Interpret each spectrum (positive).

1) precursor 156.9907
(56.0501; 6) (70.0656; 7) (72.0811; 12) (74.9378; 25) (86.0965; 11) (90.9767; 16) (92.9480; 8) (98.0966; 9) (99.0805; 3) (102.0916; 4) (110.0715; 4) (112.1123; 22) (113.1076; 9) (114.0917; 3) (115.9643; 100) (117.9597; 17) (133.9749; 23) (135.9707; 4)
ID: Likely inorganic or metal-containing ion. This scan alone may not settle the call. Confidence 0.78. Retention 500 s.

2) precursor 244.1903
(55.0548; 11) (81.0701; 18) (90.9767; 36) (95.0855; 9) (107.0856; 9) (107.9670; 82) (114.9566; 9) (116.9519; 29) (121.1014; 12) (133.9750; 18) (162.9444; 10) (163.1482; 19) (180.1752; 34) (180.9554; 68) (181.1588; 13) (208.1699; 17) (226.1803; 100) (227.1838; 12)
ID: Likely formula C13H25NO3 ([M+H]+, ion C13H26NO3+). Some main peaks are unassigned, so the spectrum may be mixed. Retention 501 s.

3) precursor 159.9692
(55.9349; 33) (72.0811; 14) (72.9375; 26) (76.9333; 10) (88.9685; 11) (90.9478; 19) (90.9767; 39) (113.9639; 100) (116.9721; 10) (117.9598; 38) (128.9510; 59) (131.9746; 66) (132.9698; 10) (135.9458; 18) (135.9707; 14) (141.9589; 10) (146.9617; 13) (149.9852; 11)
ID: Likely inorganic or metal-containing ion. Confidence 0.80. Retention 504 s.

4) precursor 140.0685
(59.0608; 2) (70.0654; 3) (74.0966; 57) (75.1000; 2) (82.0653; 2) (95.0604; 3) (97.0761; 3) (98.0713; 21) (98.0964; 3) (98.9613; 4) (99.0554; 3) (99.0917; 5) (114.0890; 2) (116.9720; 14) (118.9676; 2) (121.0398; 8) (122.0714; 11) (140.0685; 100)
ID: Fragments with one fitting formula: 99.0554 C4H7N2O+, 98.0713 C4H8N3+. Retention 496 s.

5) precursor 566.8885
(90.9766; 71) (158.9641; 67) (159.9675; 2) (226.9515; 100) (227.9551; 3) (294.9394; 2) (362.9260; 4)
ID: Likely inorganic or metal-containing ion. Confidence 0.80. Retention 495 s.

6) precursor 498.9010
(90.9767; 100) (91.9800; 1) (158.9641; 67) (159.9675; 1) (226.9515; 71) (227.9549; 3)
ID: Likely salt cluster ion: C7H3O10F6Na6+. Confidence 0.96. Retention 494 s.

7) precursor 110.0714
(56.0500; 1) (67.0294; 1) (68.0498; 10) [C4H6N+ (CH2N2 lost)] (69.0450; 27) [C3H5N2+ (C2H3N lost)] (70.0290; 2) (70.0654; 22) [C4H8N+ (CN2 lost)] (71.0606; 1) (82.0653; 2) (83.0605; 5) [C4H7N2+ (HCN lost)] (87.0041; 3) (88.0043; 37) (89.0020; 4) (93.0448; 3) [C5H5N2+ (NH3 lost)] (94.0652; 2) (95.0604; 1) (97.0096; 20) (98.0073; 2) (110.0714; 100) [precursor]
ID: Composition C5H8N3+; not identified further. Confidence 1.00. Retention 495 s.

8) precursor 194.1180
(58.0656; 15) [C3H8N+ (C8H8O2 lost)] (60.0448; 9) [C2H6NO+ (C9H10O lost)] (89.0598; 23) (93.0699; 14) [C7H9+ (C4H7NO2 lost)] (107.0856; 8) [C8H11+ (C3H5NO2 lost)] (110.0715; 5) (111.0917; 6) (112.0869; 5) (124.0871; 9) (133.0863; 6) (135.0443; 58) [C8H7O2+ (C3H9N lost)] (135.1171; 65) [C10H15+ (CHNO2 lost)] (136.0873; 6) (136.1206; 8) (152.1184; 5) (152.1435; 9) (153.1136; 11) (194.1180; 100) [precursor]
ID: Tentative composition C11H16NO2+. This scan alone may not settle the call. Confidence 0.78. Retention 495 s.
Structure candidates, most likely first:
- (3-carboxyphenyl)methyl-trimethylazanium, C[N+](C)(C)Cc1cccc(C(=O)O)c1 as [M]+ 0.24
- (4-carboxyphenyl)methyl-trimethylazanium, C[N+](C)(C)Cc1ccc(C(=O)O)cc1 as [M]+ 0.13
- 1,3-Benzodioxolylbutanamine, CCC(N)Cc1ccc2c(c1)OCO2 as [M+H]+ 0.05
- not listed 0.58

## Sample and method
Mass spectrometer: Q Exactive
Run details: run type: blank
Study: Mono-Colonized GF Reporter Mice
Tags: Germ-free, Mouse
